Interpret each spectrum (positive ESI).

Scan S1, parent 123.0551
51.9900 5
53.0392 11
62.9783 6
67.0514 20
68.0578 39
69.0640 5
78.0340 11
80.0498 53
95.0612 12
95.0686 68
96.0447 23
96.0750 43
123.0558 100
The ion is C6H7N2O+. The spectrum may be mixed. RT = 16.8 min Energy setting: 53.

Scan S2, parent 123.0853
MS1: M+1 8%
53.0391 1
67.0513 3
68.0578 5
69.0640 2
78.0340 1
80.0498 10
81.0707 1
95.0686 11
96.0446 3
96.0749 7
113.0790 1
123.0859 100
Precursor loses HCN to 96.0749. RT = 16.7 min Energy setting: 53.

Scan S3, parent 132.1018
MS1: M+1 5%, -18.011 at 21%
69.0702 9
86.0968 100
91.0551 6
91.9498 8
Likely formula C6H13NO2 ([M+H]+, ion C6H14NO2+). RT = 16.7 min Energy setting: 53.
Peak formulas, by exact mass: 69.0702 C5H9+; 86.0968 C5H12N+
Chance of each structure for C6H13NO2 [M+H]+: Leucine, CC(C)CC(N)C(=O)O: 0.31; Norleucine, CCCCC(N)C(=O)O: 0.09; Isoleucine, CCC(C)C(N)C(=O)O: 0.03; something else: 0.57

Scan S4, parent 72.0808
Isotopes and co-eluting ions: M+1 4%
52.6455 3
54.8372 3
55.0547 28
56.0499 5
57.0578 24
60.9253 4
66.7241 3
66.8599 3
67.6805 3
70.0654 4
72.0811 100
The ion is C4H10N+. RT = 16.6 min Energy setting: 53.
Peak formulas, by exact mass: 55.0547 C4H7+; 56.0499 C3H6N+; 72.0811 C4H10N+ (precursor)

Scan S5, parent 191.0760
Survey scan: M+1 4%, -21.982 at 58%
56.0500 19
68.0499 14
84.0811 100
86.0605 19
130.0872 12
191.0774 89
No annotation. RT = 16.9 min Energy setting: 53.

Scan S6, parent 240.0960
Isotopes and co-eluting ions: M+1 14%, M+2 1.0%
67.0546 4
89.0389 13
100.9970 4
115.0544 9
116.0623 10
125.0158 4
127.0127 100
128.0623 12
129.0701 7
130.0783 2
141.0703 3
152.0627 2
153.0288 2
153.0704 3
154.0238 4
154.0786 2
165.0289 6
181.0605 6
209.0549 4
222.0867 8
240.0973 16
The ion is C13H17ClNO+. What was isolated is the M+2 isotope of that ion. RT = 16.7 min Energy setting: 53.

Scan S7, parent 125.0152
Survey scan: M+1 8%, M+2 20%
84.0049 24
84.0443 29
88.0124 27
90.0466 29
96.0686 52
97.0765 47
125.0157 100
The ion is C7H6Cl+. A better scan would help confirm this. RT = 16.6 min Energy setting: 53.

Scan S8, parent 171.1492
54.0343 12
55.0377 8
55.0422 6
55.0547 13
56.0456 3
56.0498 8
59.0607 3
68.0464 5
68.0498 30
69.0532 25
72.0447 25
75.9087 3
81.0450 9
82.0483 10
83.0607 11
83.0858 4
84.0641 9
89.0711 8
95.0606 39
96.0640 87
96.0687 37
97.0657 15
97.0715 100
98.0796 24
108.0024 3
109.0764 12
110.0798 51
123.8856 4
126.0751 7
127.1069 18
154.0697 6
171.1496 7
The ion is C9H19N2O+. A better scan would help confirm this. Much of the strong signal is not assigned to this ion. The spectrum may be mixed. RT = 16.6 min Energy setting: 53.

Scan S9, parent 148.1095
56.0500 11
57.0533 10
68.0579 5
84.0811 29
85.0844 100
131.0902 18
No annotation. The spectrum may be mixed. RT = 16.9 min Energy setting: 53.

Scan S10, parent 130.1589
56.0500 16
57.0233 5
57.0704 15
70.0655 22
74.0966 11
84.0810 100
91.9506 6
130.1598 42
Best ion formula, uncertain: C8H20N+. The spectrum may be mixed. RT = 16.7 min Energy setting: 53.

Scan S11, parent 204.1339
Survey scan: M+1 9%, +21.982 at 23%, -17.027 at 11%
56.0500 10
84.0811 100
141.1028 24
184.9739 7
Likely formula C8H17N3O3 ([M+H]+, ion C8H18N3O3+). Likely class: Carboxylic acids and derivatives. RT = 16.6 min Energy setting: 53.
Peak formulas, by exact mass: 56.0500 C3H6N+; 84.0811 C5H10N+; 141.1028 C7H13N2O+
Chance of each structure for C8H17N3O3 [M+H]+: N(6)-glycyl-lysine, NCC(=O)NCCCCC(N)C(=O)O: 0.16; GK dipeptide, NCCCCC(NC(=O)CN)C(=O)O: 0.09; something else: 0.75

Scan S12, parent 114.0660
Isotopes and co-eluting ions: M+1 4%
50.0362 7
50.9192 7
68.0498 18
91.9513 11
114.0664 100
Likely formula C4H7N3O ([M+H]+, ion C4H8N3O+). RT = 16.8 min Energy setting: 53.

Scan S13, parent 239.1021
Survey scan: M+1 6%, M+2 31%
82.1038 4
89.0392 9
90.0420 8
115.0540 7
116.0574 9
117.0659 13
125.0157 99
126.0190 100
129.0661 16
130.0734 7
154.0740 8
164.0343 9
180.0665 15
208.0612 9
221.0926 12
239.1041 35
The ion is C13H17ClNO+. What was isolated is the M+1 isotope of that ion. RT = 16.8 min Energy setting: 53.

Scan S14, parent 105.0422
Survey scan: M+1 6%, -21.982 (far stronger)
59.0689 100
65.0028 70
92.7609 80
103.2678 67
The ion is C4H6N2Na+. Another ion of the same compound would help confirm this. Much of the strong signal is not assigned to this ion. RT = 16.8 min Energy setting: 53.

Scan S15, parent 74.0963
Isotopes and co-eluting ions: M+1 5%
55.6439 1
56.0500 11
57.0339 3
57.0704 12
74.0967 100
The ion is C4H12N+. RT = 16.9 min Energy setting: 53.

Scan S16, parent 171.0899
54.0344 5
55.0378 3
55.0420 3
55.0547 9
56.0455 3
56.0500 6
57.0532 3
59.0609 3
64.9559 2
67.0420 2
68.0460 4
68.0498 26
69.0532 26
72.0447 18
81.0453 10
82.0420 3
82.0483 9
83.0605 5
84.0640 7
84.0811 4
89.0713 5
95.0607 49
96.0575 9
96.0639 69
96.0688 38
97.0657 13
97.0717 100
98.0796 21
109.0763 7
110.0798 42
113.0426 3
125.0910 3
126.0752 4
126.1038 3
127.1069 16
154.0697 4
Unknown. The spectrum may be mixed. RT = 16.7 min Energy setting: 53.

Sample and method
Organism or sample type: Rattus norvegicus
MS platform: Thermo Q Exactive Orbitrap
Material: serum
Time: 3 weeks treatment
Treatment: vehicle (saline)
Health: control (group housed)
Run details: chromatography: HILIC; SeQuant ZIC-HILIC (150 x 2.1mm,5um); group: Control
Title: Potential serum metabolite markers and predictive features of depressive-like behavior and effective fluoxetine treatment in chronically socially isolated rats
